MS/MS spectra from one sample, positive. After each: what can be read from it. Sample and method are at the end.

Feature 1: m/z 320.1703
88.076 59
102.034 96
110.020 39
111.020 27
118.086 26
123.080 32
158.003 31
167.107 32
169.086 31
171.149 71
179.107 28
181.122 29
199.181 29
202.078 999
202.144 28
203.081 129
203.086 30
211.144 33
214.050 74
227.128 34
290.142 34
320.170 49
Low-mass fragments fit 171.149 C9H19N2O+, 102.034 C7H4N+, 88.076 C4H10NO+.

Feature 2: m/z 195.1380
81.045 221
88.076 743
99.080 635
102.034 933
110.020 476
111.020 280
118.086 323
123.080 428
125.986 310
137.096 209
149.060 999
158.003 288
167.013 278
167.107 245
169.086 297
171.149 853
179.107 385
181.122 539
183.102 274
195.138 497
Tentative composition C12H19O2+. The call may need more than this one scan. Much of the strong signal is not assigned to this ion.

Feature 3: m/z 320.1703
55.018 21
99.044 999 C5H7O2+
303.144 48 C14H23O7+
320.170 70 C14H26NO7+ (precursor)
[M+NH4]+ of C14H22O7, probably Tetraethylene glycol diacrylate, C=CC(=O)OCCOCCOCCOCCOC(=O)C=C. Estimated probability 0.74.
Structure candidates for C14H22O7 [M+NH4]+, most likely first: Tetraethylene glycol diacrylate, C=CC(=O)OCCOCCOCCOCCOC(=O)C=C 74%; none of these 26%

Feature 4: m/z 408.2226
55.018 35
99.044 999 C5H7O2+
408.223 313 C18H34NO9+ (precursor)
[M+NH4]+ of C18H30O9; best candidate, uncertain: C=CC(=O)OCCOCCOCCOCCOCCOCCOC(=O)C=C. Estimated probability 0.63.
Structure candidates for C18H30O9 [M+NH4]+, most likely first: C=CC(=O)OCCOCCOCCOCCOCCOCCOC(=O)C=C 63%; C=CC(=O)OC(C)OCCOCCOCCOCCOC(C)OC(=O)C=C 5%; none of these 32%

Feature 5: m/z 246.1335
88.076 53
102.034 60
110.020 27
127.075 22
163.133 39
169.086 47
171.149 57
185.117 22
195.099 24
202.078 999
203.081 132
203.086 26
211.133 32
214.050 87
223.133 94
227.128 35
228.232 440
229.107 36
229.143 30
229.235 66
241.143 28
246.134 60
The ion is C11H20NO5+. A better scan would help confirm this. Much of the strong signal is not assigned to this ion.

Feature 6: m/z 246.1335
109.065 999 C7H9O+
169.086 683 C9H13O3+
The ion is C11H20NO5+. Estimated probability 0.99.

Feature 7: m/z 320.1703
55.018 140 C3H3O+
99.044 999 C5H7O2+
[M+NH4]+ of C14H22O7, probably Tetraethylene glycol diacrylate, C=CC(=O)OCCOCCOCCOCCOC(=O)C=C. Estimated probability 0.74.
Structure candidates for C14H22O7 [M+NH4]+, most likely first: Tetraethylene glycol diacrylate, C=CC(=O)OCCOCCOCCOCCOC(=O)C=C 74%; none of these 26%

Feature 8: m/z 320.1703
55.018 142 C3H3O+
99.044 999 C5H7O2+
[M+NH4]+ of C14H22O7, probably Tetraethylene glycol diacrylate, C=CC(=O)OCCOCCOCCOCCOC(=O)C=C. Estimated probability 0.74.
Structure candidates for C14H22O7 [M+NH4]+, most likely first: Tetraethylene glycol diacrylate, C=CC(=O)OCCOCCOCCOCCOC(=O)C=C 74%; none of these 26%

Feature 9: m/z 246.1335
109.065 999 C7H9O+
169.086 687 C9H13O3+
The ion is C11H20NO5+. Estimated probability 0.99.

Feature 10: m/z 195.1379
121.101 848 C9H13+
137.096 999 C9H13O+
The ion is C12H19O2+. Estimated probability 0.99.

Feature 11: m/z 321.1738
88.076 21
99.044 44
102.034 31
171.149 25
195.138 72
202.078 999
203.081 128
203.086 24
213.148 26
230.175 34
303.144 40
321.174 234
The ion is C14H26NO7+. What was isolated is the M+1 isotope of that ion.

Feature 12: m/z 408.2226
55.018 145 C3H3O+
99.044 999 C5H7O2+
[M+NH4]+ of C18H30O9; best candidate, uncertain: C=CC(=O)OCCOCCOCCOCCOCCOCCOC(=O)C=C. Likely class: Carboxylic acids and derivatives. Estimated probability 0.63.
Structure candidates for C18H30O9 [M+NH4]+, most likely first: C=CC(=O)OCCOCCOCCOCCOCCOCCOC(=O)C=C 63%; C=CC(=O)OC(C)OCCOCCOCCOCCOC(C)OC(=O)C=C 5%; none of these 32%

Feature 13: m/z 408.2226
55.018 172 C3H3O+
99.044 999 C5H7O2+
[M+NH4]+ of C18H30O9; best candidate, uncertain: C=CC(=O)OCCOCCOCCOCCOCCOCCOC(=O)C=C. Likely class: Carboxylic acids and derivatives. Estimated probability 0.63.
Structure candidates for C18H30O9 [M+NH4]+, most likely first: C=CC(=O)OCCOCCOCCOCCOCCOCCOC(=O)C=C 63%; C=CC(=O)OC(C)OCCOCCOCCOCCOC(C)OC(=O)C=C 5%; none of these 32%

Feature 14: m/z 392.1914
55.018 150 C3H3O+
99.044 999 C5H7O2+
Likely formula C17H26O9 ([M+NH4]+, ion C17H30NO9+). Estimated probability 0.95.
Structure candidates for C17H26O9 [M+NH4]+, most likely first: C=CC(=O)OCCOCCOCCOCCOC(=O)CCOC(=O)C=C (in silico) 17%; none of these 83%

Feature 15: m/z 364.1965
55.018 152 C3H3O+
99.044 999 C5H7O2+
[M+NH4]+ of C16H26O8, probably C=CC(=O)OCCOCCOCCOCCOCCOC(=O)C=C. Likely class: Carboxylic acids and derivatives. Estimated probability 0.77.
Structure candidates for C16H26O8 [M+NH4]+, most likely first: C=CC(=O)OCCOCCOCCOCCOCCOC(=O)C=C 77%; none of these 23%

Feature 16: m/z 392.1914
55.018 158 C3H3O+
99.044 999 C5H7O2+
Likely formula C17H26O9 ([M+NH4]+, ion C17H30NO9+). Likely class: Carboxylic acids and derivatives. Estimated probability 0.95.
Structure candidates for C17H26O9 [M+NH4]+, most likely first: C=CC(=O)OCCOCCOCCOCCOC(=O)CCOC(=O)C=C (in silico) 17%; none of these 83%

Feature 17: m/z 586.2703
99.044 999 C5H7O2+
117.018 68 C4H5O4+
Tentative composition C24H44NO15+. Estimated probability 0.51.

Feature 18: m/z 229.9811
183.976 48 C7H7BrN+
211.971 999 C8H7BrNO+
229.981 219 C8H9BrNO2+ (precursor)
Likely formula C8H8BrNO2 ([M+H]+, ion C8H9BrNO2+). Likely class: Benzene and substituted derivatives. Estimated probability 1.00.
Structure candidates for C8H8BrNO2 [M+H]+, most likely first: 2-amino-3-bromo-5-methylbenzoic acid, Cc1cc(Br)c(N)c(C(=O)O)c1 7%; 2-amino-5-bromo-3-methylbenzoic acid, Cc1cc(Br)cc(C(=O)O)c1N 6%; none of these 87%

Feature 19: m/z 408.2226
55.018 33
99.044 999 C5H7O2+
391.197 23
408.223 326 C18H34NO9+ (precursor)
Tentative composition C18H34NO9+. Estimated probability 0.76.

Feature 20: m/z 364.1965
55.018 26
99.044 999 C5H7O2+
347.170 36
364.196 182 C16H30NO8+ (precursor)
[M+NH4]+ of C16H26O8, probably C=CC(=O)OCCOCCOCCOCCOCCOC(=O)C=C. Likely class: Carboxylic acids and derivatives. Estimated probability 0.74.
Structure candidates for C16H26O8 [M+NH4]+, most likely first: C=CC(=O)OCCOCCOCCOCCOCCOC(=O)C=C 74%; none of these 26%

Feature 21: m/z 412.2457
104.107 468 C5H14NO+
184.073 555 C5H15NO4P+
412.246 999 C18H39NO7P+ (precursor)
The ion is C18H39NO7P+. Likely class: Glycerophospholipids. Estimated probability 1.00.

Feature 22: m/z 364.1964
55.018 150 C3H3O+
99.044 999 C5H7O2+
[M+NH4]+ of C16H26O8, probably C=CC(=O)OCCOCCOCCOCCOCCOC(=O)C=C. Likely class: Carboxylic acids and derivatives. Estimated probability 0.77.
Structure candidates for C16H26O8 [M+NH4]+, most likely first: C=CC(=O)OCCOCCOCCOCCOCCOC(=O)C=C 77%; none of these 23%
